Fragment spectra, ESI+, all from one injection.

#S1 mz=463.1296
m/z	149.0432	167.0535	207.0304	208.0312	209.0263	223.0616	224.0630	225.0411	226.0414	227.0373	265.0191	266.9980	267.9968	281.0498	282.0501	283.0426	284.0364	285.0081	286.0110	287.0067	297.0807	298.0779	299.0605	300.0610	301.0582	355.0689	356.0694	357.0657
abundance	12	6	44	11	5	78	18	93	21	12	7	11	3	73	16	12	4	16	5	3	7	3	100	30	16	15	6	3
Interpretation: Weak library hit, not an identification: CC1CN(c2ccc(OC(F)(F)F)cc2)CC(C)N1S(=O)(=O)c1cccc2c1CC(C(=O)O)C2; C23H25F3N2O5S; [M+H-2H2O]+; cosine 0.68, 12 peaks. Formula: undetermined. Low-mass fragments fit 149.0432 C5H9O5+. tR 7.8 min.

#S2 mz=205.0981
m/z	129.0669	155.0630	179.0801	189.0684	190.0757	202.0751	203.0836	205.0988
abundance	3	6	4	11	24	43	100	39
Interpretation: Ion formula probably C16H13+. tR 4.6 min.

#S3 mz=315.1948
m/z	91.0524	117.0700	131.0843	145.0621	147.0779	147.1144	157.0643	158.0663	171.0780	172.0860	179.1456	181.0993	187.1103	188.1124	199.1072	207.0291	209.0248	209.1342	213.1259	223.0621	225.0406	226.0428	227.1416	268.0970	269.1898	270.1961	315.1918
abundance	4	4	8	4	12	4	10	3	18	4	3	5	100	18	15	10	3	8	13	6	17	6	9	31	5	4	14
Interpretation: Ion formula probably C20H27O3+. The call may need more than this one scan. tR 6.3 min.
Fragment ions: m/z 131.0843 C10H11+ (loss of C10H16O3); m/z 147.0779 C10H11O+ (loss of C10H16O2); m/z 171.0780 C12H11O+ (loss of C8H16O2); m/z 181.0993 C14H13+ (loss of C6H14O3); m/z 187.1103 C13H15O+ (loss of C7H12O2); m/z 213.1259 C15H17O+ (loss of C5H10O2); m/z 227.1416 C16H19O+ (loss of C4H8O2); m/z 315.1918 precursor
Possible structures for C20H28O4 [M+H-H2O]+ (probability): 0.31 CC(C)(O)c1ccc2c(c1)C(O)CC1C(C)(C(=O)O)CCCC21C; 0.05 CC(C)(O)c1ccc2c(c1)CCC1C(C)(C(=O)O)CCC(O)C21C; 0.64 other

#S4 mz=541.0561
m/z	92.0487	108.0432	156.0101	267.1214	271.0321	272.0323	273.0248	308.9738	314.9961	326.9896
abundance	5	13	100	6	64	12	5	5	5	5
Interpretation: The ion at 271.0321 would be the monomer if this is a proton-bound dimer. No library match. Formula: undetermined. Low-mass fragments fit 108.0432 C6H6NO+, 92.0487 C6H6N+. tR 2.8 min.

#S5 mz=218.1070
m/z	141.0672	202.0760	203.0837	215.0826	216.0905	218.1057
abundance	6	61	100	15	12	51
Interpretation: Likely metal adduct ion. tR 4.6 min.

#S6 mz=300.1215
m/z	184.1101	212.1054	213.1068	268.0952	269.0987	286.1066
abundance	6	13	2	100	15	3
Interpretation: Ion C17H18NO4+, likely [M+H]+ of C17H17NO4; structure open. tR 5.1 min.

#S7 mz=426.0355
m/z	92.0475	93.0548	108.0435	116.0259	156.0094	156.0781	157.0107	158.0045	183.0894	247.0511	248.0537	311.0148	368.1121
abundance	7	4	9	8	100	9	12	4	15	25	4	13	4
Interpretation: Ion C15H16N5O4S3+, likely [M+H]+ of C15H15N5O4S3; structure open. tR 3.9 min.
Fragment ions: m/z 108.0435 C6H6NO+; m/z 116.0259 C3H6N3S+; m/z 156.0094 C6H6NO2S+; m/z 247.0511 C12H11N2O2S+ (loss of C3H5N3O2S2)
Possible structures for C15H15N5O4S3 [M+H]+ (probability): 0.23 Cc1nnc(NS(=O)(=O)c2ccc(NS(=O)(=O)c3ccc(N)cc3)cc2)s1 (in silico); 0.77 other

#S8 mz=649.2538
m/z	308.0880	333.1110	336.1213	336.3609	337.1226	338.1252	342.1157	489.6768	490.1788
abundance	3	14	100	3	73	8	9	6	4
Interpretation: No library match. Candidate ion formulas, none certain: C29H42N2NaO13+, score 0.19; C26H41N4O15+, score 0.13. tR 5.6 min.

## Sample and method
Instrument: maXis
Method: maXis LC-MS/MS
Material: standard mix
Run type: standard
Data set: Seaweed Digestion Cultures
